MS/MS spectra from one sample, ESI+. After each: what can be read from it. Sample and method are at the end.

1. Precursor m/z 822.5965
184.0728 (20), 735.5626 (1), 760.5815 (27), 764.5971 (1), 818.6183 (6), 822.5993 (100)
Tentative composition C47H85NO8P+. RT = 6.8 min

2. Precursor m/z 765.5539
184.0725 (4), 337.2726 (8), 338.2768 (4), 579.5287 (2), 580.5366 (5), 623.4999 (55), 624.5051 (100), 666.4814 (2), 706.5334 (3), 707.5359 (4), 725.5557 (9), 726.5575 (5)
Tentative composition C43H78N2O7P+. RT = 6.0 min

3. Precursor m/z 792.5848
184.0727 (31, C5H15NO4P+), 185.0743 (1), 478.3222 (1), 502.3280 (2, C26H49NO6P+), 575.5034 (1), 580.5377 (1), 650.5249 (1), 651.5243 (4), 721.4823 (1), 745.4715 (1), 758.5648 (19, C46H79O6P+•), 759.5697 (17), 760.5664 (2), 765.5570 (1), 777.5421 (5), 778.0402 (1), 780.5498 (4), 781.5582 (1), 782.5610 (2), 783.5723 (3), 784.5771 (3), 785.5794 (1), 792.5876 (100, C46H83NO7P+ precursor)
Probably PC O-38:6, C46H82NO7P, as [M+H]+. (p = 0.85). RT = 6.4 min

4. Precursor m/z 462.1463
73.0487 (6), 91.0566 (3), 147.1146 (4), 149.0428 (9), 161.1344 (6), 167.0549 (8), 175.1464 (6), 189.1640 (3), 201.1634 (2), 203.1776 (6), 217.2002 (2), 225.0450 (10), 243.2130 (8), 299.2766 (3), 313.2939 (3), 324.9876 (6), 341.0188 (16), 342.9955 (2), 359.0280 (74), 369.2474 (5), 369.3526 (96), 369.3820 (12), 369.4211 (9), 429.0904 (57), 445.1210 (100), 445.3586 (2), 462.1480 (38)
Likely siloxane background ion. (p = 0.95). RT = 6.1 min

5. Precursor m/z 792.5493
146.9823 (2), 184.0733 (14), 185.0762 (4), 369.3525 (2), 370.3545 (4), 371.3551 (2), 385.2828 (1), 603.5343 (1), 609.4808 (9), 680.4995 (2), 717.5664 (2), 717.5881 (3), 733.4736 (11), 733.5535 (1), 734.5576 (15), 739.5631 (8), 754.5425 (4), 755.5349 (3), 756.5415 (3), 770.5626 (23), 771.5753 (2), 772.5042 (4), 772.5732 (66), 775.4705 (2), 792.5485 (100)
Tentative composition C43H80NNaO8P+. This ion alone may not settle the call. RT = 6.2 min

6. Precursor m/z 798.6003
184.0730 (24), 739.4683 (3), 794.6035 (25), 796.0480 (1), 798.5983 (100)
Tentative composition C45H85NO8P+. RT = 6.8 min

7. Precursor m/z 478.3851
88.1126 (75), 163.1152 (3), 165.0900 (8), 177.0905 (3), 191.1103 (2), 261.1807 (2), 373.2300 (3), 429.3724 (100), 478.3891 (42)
Tentative composition C29H52NO4+. RT = 7.2 min

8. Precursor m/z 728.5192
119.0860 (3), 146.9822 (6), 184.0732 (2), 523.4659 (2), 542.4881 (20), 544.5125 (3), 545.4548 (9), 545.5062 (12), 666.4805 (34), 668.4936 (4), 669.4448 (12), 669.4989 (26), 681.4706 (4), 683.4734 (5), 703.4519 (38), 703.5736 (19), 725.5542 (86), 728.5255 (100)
Tentative composition C38H76NNaO8P+. RT = 6.1 min

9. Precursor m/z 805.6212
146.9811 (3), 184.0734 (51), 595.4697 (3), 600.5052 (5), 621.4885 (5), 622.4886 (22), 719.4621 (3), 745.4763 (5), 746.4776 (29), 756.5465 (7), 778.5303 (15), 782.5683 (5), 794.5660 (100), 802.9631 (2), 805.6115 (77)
The ion is C47H86N2O6P+. RT = 6.1 min

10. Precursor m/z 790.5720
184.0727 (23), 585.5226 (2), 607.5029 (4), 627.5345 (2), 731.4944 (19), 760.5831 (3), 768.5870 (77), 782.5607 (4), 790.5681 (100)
Tentative composition C44H82NNaO7P+. This ion alone may not settle the call. RT = 6.8 min

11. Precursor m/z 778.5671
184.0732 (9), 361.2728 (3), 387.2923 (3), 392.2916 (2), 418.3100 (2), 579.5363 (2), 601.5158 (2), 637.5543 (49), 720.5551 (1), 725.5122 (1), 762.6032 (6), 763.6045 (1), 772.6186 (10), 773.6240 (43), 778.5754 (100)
The ion is C45H81NO7P+. RT = 7.4 min

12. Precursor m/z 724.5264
203.1785 (1), 266.2834 (2, C18H36N+), 269.2258 (1), 279.2683 (2, C19H35O+), 330.2771 (1), 361.2734 (34, C23H37O3+), 364.2603 (19, C18H39NO4P+), 438.2993 (1), 484.2809 (3, C25H43NO6P+), 583.5057 (13, C39H67O3+), 706.5151 (2, C41H73NO6P+ (H2O lost)), 724.5264 (100, C41H75NO7P+ precursor)
Tentatively the lipid PE O-36:5 (C41H74NO7P, [M+H]+). (p = 0.59). RT = 6.8 min

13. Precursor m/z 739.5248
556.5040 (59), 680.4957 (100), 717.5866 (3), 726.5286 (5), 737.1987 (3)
Tentative composition C42H76O8P+. This ion alone may not settle the call. RT = 6.2 min

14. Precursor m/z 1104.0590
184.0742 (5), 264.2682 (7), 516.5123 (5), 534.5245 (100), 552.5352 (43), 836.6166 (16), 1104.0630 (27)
Tentative composition C70H139N2O6+. Some main peaks are unassigned, so the spectrum may be mixed. RT = 7.2 min

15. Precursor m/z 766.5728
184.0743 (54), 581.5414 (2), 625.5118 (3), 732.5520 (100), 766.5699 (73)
Tentative composition C44H81NO7P+. This scan alone may not settle the call. RT = 6.2 min

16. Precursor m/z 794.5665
184.0737 (17, C5H15NO4P+), 573.4852 (1), 595.4668 (6, C32H68O7P+), 611.4871 (1), 719.4557 (6), 728.5669 (1), 735.4276 (1), 735.4821 (1), 756.5489 (15, C42H79NO8P+ (C3H2 lost)), 769.4786 (1), 778.5334 (35, C44H77NO8P+ (CH4 lost)), 792.0479 (1), 794.5660 (100, C45H81NO8P+ precursor)
Tentative composition C45H81NO8P+. RT = 6.1 min

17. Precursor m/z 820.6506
184.0730 (27, C5H15NO4P+), 579.5352 (4), 601.5144 (8), 725.5072 (13), 760.5093 (2), 762.6004 (100, C42H85NO8P+ (C2H6N2 lost)), 784.5815 (71)
Tentative composition C44H91N3O8P+. This ion alone may not settle the call. (p = 0.53). RT = 7.4 min

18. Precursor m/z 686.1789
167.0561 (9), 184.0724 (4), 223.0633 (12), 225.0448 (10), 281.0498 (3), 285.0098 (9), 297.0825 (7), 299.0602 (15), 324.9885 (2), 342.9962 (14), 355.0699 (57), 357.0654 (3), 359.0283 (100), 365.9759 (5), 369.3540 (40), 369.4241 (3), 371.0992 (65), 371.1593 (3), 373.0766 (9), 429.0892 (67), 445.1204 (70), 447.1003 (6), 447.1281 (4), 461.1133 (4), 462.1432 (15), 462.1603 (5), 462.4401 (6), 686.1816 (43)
Likely siloxane background ion. This scan alone may not settle the call. (p = 0.93). RT = 6.1 min

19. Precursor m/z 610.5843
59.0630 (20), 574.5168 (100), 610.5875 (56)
Likely inorganic or metal-containing ion. (p = 0.80). RT = 7.2 min

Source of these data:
Species: Mus musculus
Time: 10 months
Treatment: maternal control diet, no BPA
Material: plasma
Project: Metabolomics Workbench ST000670 - GNPS - Exposure to high fat diets and bisphenol
Tags: Metabolomics Workbench, ST000670, MS analysis
Repository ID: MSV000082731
